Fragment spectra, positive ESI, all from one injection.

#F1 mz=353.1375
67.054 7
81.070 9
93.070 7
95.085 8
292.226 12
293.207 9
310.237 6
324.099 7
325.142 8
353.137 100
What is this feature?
Ion formula probably C21H21O5+. Another ion of the same compound would help confirm this. Estimated probability 0.85. RT = 6.3 min.
Annotated peaks: 353.137 C21H21O5+ precursor; 325.142 C20H21O4+; 324.099 C19H16O5+•; 95.085 C7H11+; 93.070 C7H9+; 81.070 C6H9+; 67.054 C5H7+

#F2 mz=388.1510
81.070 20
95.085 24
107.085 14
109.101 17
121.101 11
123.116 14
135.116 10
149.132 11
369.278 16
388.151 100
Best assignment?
Low-mass fragments fit 149.132 C11H17+, 135.116 C10H15+, 123.116 C9H15+, 121.101 C9H13+, 109.101 C8H13+, 107.085 C8H11+, 95.085 C7H11+, 81.070 C6H9+. RT = 5.4 min

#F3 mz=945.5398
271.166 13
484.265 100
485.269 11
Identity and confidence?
Ion formula probably C52H78N2NaO12+. Another ion of the same compound would help confirm this. Estimated probability 0.66. RT = 6.2 min.
Annotated peaks: 484.265 C26H39NNaO6+; 271.166 C16H24NaO2+

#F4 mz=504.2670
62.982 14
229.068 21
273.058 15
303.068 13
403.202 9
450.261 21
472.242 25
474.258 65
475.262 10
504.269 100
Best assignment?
Formula candidates: C22H44NNaO8P+ 0.18. Precursor loses CH2O to 474.258, CH4O to 472.242. RT = 8.7 min

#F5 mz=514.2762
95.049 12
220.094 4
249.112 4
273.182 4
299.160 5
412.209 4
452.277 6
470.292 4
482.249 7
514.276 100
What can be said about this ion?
Ion formula probably C27H41NNaO7+. Estimated probability 0.83. RT = 6.5 min.
Annotated peaks: 514.276 C27H41NNaO7+ precursor; 482.249 C26H37NNaO6+; 452.277 C26H39NNaO4+; 412.209 C22H31NNaO5+; 299.160 C17H24NaO3+; 273.182 C16H26NaO2+; 249.112 C14H17O4+; 220.094 C10H15NNaO3+; 95.049 C6H7O+

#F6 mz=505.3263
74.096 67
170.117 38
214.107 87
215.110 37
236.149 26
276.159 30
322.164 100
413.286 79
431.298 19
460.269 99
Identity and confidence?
Ion formula probably C28H45N2O6+. Estimated probability 0.57. RT = 6.4 min.
Annotated peaks: 460.269 C26H38NO6+; 322.164 C17H24NO5+; 276.159 C16H22NO3+; 236.149 C10H22NO5+; 214.107 C10H16NO4+; 170.117 C9H16NO2+; 74.096 C4H12N+

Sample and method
Source: Alternaria
Instrument: Q Exactive
Extract: ethyl acetate
Material: fungal culture extract
Time: 3 weeks
Method: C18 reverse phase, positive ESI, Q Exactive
Dataset: Chemical and Genetic Fungal Diversity
Accession: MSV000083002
